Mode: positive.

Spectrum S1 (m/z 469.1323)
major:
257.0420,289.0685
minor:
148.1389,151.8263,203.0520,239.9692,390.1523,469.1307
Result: Best ion formula, uncertain: C19H26NaO12+. tR 37 s.
Peak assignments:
m/z 469.1307 C19H26NaO12+ (precursor)
m/z 289.0685 C13H14NaO6+
m/z 257.0420 C12H10NaO5+
m/z 203.0520 C6H12NaO6+

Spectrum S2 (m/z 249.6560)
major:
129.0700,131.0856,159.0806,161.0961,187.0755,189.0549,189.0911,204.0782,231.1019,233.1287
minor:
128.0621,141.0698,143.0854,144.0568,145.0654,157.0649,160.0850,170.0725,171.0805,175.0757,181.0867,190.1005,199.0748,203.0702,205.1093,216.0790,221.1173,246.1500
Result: No formula scored well. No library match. tR 59 s.

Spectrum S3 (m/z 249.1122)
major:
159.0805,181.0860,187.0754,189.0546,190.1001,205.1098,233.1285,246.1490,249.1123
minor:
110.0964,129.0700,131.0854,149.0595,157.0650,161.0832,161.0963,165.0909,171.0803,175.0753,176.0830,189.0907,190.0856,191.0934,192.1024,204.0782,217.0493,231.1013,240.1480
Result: Best ion formula, uncertain: C14H17O4+. tR 56 s.
Peak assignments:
m/z 249.1123 C14H17O4+ (precursor)
m/z 231.1013 C14H15O3+ (H2O lost)
m/z 204.0782 C12H12O3+•
m/z 189.0907 C12H13O2+ (C2H4O2 lost)
m/z 189.0546 C11H9O3+ (C3H8O lost)
m/z 187.0754 C12H11O2+ (C2H6O2 lost)
m/z 181.0860 C10H13O3+ (C4H4O lost)
m/z 176.0830 C11H12O2+•
m/z 175.0753 C11H11O2+ (C3H6O2 lost)
m/z 171.0803 C12H11O+ (C2H6O3 lost)
m/z 165.0909 C10H13O2+ (C4H4O2 lost)
m/z 161.0963 C11H13O+ (C3H4O3 lost)
m/z 159.0805 C11H11O+ (C3H6O3 lost)
m/z 157.0650 C11H9O+ (C3H8O3 lost)
m/z 149.0595 C9H9O2+
m/z 131.0854 C10H11+
m/z 129.0700 C10H9+

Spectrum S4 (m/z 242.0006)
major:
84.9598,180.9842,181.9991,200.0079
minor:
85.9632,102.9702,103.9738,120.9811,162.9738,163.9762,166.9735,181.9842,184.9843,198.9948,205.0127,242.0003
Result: Likely inorganic or metal-containing ion. tR 30 s.

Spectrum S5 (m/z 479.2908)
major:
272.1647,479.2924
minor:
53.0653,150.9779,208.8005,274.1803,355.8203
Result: [M+H]+ of C29H38N2O4; best candidate, uncertain: O-Methylpsychotrine, CCC1CN2CCc3cc(OC)c(OC)cc3C2CC1CC1=NCCc2cc(OC)c(OC)cc21. tR 54 s.
Ranked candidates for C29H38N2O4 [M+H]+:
55% O-Methylpsychotrine, CCC1CN2CCc3cc(OC)c(OC)cc3C2CC1CC1=NCCc2cc(OC)c(OC)cc21
4% CCC1CN2CCc3c(OC)ccc(OC)c3C2CC1CC1=NCCc2cc(OC)c(OC)cc21
41% other
Peak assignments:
m/z 479.2924 C29H39N2O4+ (precursor)
m/z 274.1803 C17H24NO2+
m/z 272.1647 C17H22NO2+

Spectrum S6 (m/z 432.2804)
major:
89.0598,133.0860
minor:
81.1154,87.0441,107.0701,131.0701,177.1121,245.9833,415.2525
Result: Likely Nonaethylene glycol, OCCOCCOCCOCCOCCOCCOCCOCCOCCO (C18H38O10, [M+NH4]+). Class: Organooxygen compounds. tR 35 s.
Ranked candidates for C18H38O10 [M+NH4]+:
88% Nonaethylene glycol, OCCOCCOCCOCCOCCOCCOCCOCCOCCO
12% other
Peak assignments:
m/z 415.2525 C18H39O10+ (NH3 lost)
m/z 177.1121 C8H17O4+
m/z 133.0860 C6H13O3+
m/z 131.0701 C6H11O3+
m/z 107.0701 C4H11O3+
m/z 89.0598 C4H9O2+
m/z 87.0441 C4H7O2+

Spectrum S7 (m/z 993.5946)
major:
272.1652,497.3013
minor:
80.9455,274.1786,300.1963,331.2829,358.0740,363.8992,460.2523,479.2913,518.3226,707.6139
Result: [2M+H]+ of C29H40N2O5; best candidate, uncertain: CCC1C[N+]2([O-])CCc3cc(OC)c(OC)cc3C2CC1CC1NCCc2cc(OC)c(OC)cc21. This ion alone may not settle the call. tR 47 s.
Peak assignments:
m/z 518.3226 C28H44N3O6+
m/z 497.3013 C29H41N2O5+
m/z 479.2913 C29H39N2O4+
m/z 300.1963 C19H26NO2+
m/z 272.1652 C17H22NO2+

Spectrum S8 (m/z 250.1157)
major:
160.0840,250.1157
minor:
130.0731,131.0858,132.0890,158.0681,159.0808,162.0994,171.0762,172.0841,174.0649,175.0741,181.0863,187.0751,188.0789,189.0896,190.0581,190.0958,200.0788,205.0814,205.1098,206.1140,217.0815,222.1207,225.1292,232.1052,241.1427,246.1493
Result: Best ion formula, uncertain: C14H17O4+. The selected precursor is its M+1 isotope peak. tR 59 s.

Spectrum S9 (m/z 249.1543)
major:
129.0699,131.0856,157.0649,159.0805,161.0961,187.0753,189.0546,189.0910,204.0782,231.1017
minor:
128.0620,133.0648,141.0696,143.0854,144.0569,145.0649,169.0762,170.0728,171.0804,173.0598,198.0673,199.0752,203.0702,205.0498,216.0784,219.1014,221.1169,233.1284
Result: No formula scored well. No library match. tR 74 s.

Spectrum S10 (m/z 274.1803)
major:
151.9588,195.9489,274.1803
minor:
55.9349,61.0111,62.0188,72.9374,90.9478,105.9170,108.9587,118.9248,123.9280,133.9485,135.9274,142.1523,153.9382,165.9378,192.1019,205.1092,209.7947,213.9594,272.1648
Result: Best ion formula, uncertain: C17H24NO2+. This ion alone may not settle the call. Much of the strong signal is not assigned to this ion. tR 42 s.

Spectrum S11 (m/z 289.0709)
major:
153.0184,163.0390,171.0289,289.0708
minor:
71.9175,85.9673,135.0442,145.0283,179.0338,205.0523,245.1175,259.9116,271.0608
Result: [M+H]+ of C15H12O6; probably Eriodictyol, O=C1CC(c2ccc(O)c(O)c2)Oc2cc(O)cc(O)c21 or a near isomer. Class: Linear 1,3-diarylpropanoids. tR 48 s.
Ranked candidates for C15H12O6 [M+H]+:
23% Eriodictyol, O=C1CC(c2ccc(O)c(O)c2)Oc2cc(O)cc(O)c21
22% 2',3,4,4',6'-pentahydroxychalcone, O=C(C=Cc1ccc(O)c(O)c1)c1c(O)cc(O)cc1O
55% other
Peak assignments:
m/z 289.0708 C15H13O6+ (precursor)
m/z 271.0608 C15H11O5+ (H2O lost)
m/z 179.0338 C9H7O4+
m/z 171.0289 C7H7O5+
m/z 163.0390 C9H7O3+
m/z 153.0184 C7H5O4+
m/z 145.0283 C9H5O2+
m/z 135.0442 C8H7O2+

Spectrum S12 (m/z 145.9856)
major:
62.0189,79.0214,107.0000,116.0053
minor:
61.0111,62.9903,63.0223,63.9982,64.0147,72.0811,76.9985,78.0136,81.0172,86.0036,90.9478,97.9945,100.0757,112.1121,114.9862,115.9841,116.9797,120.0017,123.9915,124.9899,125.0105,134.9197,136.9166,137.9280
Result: No formula scored well. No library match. tR 31 s.

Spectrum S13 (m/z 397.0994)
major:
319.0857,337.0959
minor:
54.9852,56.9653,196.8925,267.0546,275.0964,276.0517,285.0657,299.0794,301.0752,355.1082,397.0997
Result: Tentative formulas, best first: C15H27O6P2S+ (score 0.14, explains 70%). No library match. tR 46 s.

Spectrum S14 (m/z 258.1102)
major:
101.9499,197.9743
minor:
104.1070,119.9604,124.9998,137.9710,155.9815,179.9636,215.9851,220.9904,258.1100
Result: Best ion formula, uncertain: C8H21NO6P+. Much of the strong signal is not assigned to this ion. tR 28 s.

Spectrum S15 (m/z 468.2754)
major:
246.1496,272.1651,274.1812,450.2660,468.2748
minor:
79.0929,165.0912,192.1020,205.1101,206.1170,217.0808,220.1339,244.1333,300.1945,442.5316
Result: Best ion formula, uncertain: C28H38NO5+. tR 50 s.
Peak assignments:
m/z 468.2748 C28H38NO5+ (precursor)
m/z 274.1812 C17H24NO2+
m/z 272.1651 C17H22NO2+
m/z 246.1496 C15H20NO2+
m/z 244.1333 C15H18NO2+
m/z 220.1339 C13H18NO2+
m/z 206.1170 C12H16NO2+
m/z 205.1101 C12H15NO2+•
m/z 192.1020 C11H14NO2+
m/z 165.0912 C10H13O2+

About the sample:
Acquired on: Q Exactive
Preparation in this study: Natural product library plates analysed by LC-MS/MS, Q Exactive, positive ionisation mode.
Material: natural product library plate
Method: Q Exactive, positive mode
Title: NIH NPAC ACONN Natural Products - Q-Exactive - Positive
